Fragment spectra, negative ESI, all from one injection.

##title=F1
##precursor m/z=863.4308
> 61.987 / 33
> 71.013 / 98
> 73.028 / 15
> 85.028 / 22
> 87.008 / 25
> 88.987 / 14
> 89.023 / 80
> 97.028 / 17
> 101.024 / 66
> 113.024 / 38
> 119.034 / 21
> 125.024 / 36
> 161.045 / 18
> 179.056 / 19
> 183.139 / 70 C11H19O2-
> 193.123 / 18
> 211.134 / 999 C12H19O3-
> 212.137 / 52
> 235.082 / 20
> 379.125 / 48 C15H23O11-
> 397.136 / 195 C15H25O12-
> 398.140 / 16
> 415.147 / 35
> 591.267 / 94 C27H43O14-
> 609.278 / 91 C27H45O15-
> 610.280 / 16
> 785.402 / 18
> 803.409 / 14
Assignment: Ion formula probably C41H67O19-. CE 27.5.

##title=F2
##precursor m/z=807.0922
> 95.013 / 72
> 125.024 / 600 C6H5O3-
> 137.024 / 51 C7H5O3-
> 139.003 / 49
> 154.998 / 45
> 163.003 / 151
> 165.019 / 92 C8H5O4-
> 169.014 / 965 C7H5O5-
> 185.024 / 49
> 190.998 / 87
> 209.009 / 205 C9H5O6-
> 229.015 / 59
> 245.009 / 82
> 257.010 / 48
> 273.005 / 109
> 275.020 / 82 C13H7O7-
> 299.992 / 210
> 301.000 / 999
> 302.005 / 55
> 315.015 / 49
> 343.010 / 55
> 353.052 / 109 C15H13O10-
> 461.037 / 68 C20H13O13-
> 463.053 / 579 C20H15O13-
> 464.055 / 59
> 475.054 / 162
> 523.070 / 68
> 633.075 / 71 C27H21O18-
Assignment: Ion C33H27O24-, likely [M-H]- of C33H28O24; structure open. Class: Tannins. CE 27.5.

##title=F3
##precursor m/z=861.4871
> 71.013 / 264
> 85.029 / 68 C4H5O2-
> 87.008 / 68 C3H3O3-
> 89.023 / 200
> 97.028 / 103
> 99.008 / 53
> 101.024 / 196 C4H5O3-
> 109.065 / 288 C7H9O-
> 113.024 / 107 C5H5O3-
> 119.034 / 53 C4H7O4-
> 125.024 / 86 C6H5O3-
> 135.081 / 61 C9H11O-
> 161.045 / 42 C6H9O5-
> 163.112 / 175 C11H15O-
> 179.056 / 43 C6H11O6-
> 181.123 / 50 C11H17O2-
> 207.103 / 999 C12H15O3-
> 208.107 / 57
> 225.113 / 395 C12H17O4-
> 235.083 / 70 C9H15O7-
> 255.234 / 837 C16H31O2-
> 256.236 / 64
> 379.125 / 113 C15H23O11-
> 397.136 / 611 C15H25O12-
> 415.147 / 132 C15H27O13-
> 605.245 / 53 C27H41O15-
> 623.256 / 40 C27H43O16-
> 861.488 / 618 precursor
Assignment: Ion C43H73O17-, likely [M-H]- of C43H74O17; structure open. CE 27.5.

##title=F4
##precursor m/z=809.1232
> 95.013 / 17
> 123.008 / 35
> 125.024 / 56 C6H5O3-
> 134.037 / 47
> 145.029 / 22
> 169.014 / 31
> 173.024 / 31
> 175.040 / 26
> 185.024 / 34
> 191.035 / 25
> 201.019 / 44
> 203.035 / 38
> 217.014 / 21
> 229.014 / 83
> 231.030 / 41 C12H7O5-
> 245.009 / 49
> 247.025 / 23
> 248.033 / 37
> 249.041 / 54 C12H9O6-
> 257.010 / 55
> 273.005 / 31
> 274.012 / 18
> 275.020 / 110 C13H7O7-
> 283.997 / 33
> 299.992 / 45
> 301.000 / 999
> 302.003 / 69
> 809.123 / 291 precursor
Assignment: Ion C37H29O21-, likely [M-H]- of C37H30O21; structure open. Class: Tannins. CE 27.5.

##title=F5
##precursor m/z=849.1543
> 257.010 / 11
> 269.981 / 105
> 285.005 / 89
> 297.976 / 310
> 298.980 / 23
> 313.000 / 512
> 314.003 / 40
> 328.023 / 507
> 329.027 / 37
> 343.047 / 999 C17H11O8-
> 344.050 / 83
Assignment: Ion C40H33O21-, likely [M-H]- of C40H34O21; structure open. CE 27.5.

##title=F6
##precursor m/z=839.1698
> 71.013 / 20
> 123.008 / 36
> 125.024 / 90 C6H5O3-
> 145.028 / 20
> 169.014 / 57 C7H5O5-
> 173.024 / 21
> 175.039 / 28
> 185.024 / 34
> 191.034 / 28
> 201.020 / 36
> 203.035 / 34
> 209.118 / 63 C12H17O3-
> 210.121 / 41
> 217.014 / 20
> 229.014 / 61
> 231.030 / 36
> 245.009 / 40
> 247.025 / 31
> 248.032 / 33
> 249.040 / 56 C12H9O6-
> 257.010 / 50
> 273.005 / 30
> 275.020 / 117 C13H7O7-
> 283.997 / 20
> 299.991 / 32
> 301.000 / 999
> 302.003 / 74
> 839.169 / 381 precursor
Assignment: Ion formula probably C39H35O21-. CE 27.5.

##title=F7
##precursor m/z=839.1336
> 123.008 / 35
> 125.024 / 53 C6H5O3-
> 145.029 / 21
> 149.024 / 46 C8H5O3-
> 164.048 / 30
> 169.014 / 29
> 173.024 / 27
> 175.040 / 23
> 185.024 / 38
> 191.035 / 29
> 201.019 / 39
> 203.035 / 38
> 229.015 / 75
> 231.030 / 46 C12H7O5-
> 245.010 / 42
> 247.025 / 23
> 248.033 / 43
> 249.041 / 49 C12H9O6-
> 257.010 / 53
> 273.004 / 37
> 274.012 / 18
> 275.020 / 118 C13H7O7-
> 283.997 / 30
> 291.015 / 19
> 299.992 / 43
> 301.000 / 999
> 302.003 / 68
> 839.133 / 301 precursor
Assignment: Ion formula probably C38H31O22-. CE 27.5.

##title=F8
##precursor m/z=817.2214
> 65.002 / 10
> 83.013 / 12
> 107.013 / 26
> 109.029 / 18
> 121.029 / 22
> 125.023 / 12
> 151.003 / 105
> 163.003 / 27
> 178.998 / 63
> 211.040 / 13
> 227.035 / 13
> 243.030 / 46 C13H7O5-
> 245.046 / 18
> 247.025 / 24
> 254.022 / 16
> 255.030 / 154
> 256.035 / 16
> 271.025 / 278
> 272.030 / 21
> 273.006 / 10
> 283.026 / 18
> 300.028 / 589 C15H8O7-•
> 301.035 / 495 C15H9O7-
> 302.039 / 27
> 447.094 / 999 C21H19O11-
> 448.098 / 97
Assignment: Ion C38H41O20-, likely [M+CH3COO]- of C36H38O18; structure open. CE 27.5.

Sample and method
Study organism: Vernicia fordii
Acquired on: Q Exactive
Title: Reference metabolome of Vernicia fordii, several tissues, redundant spectra removed
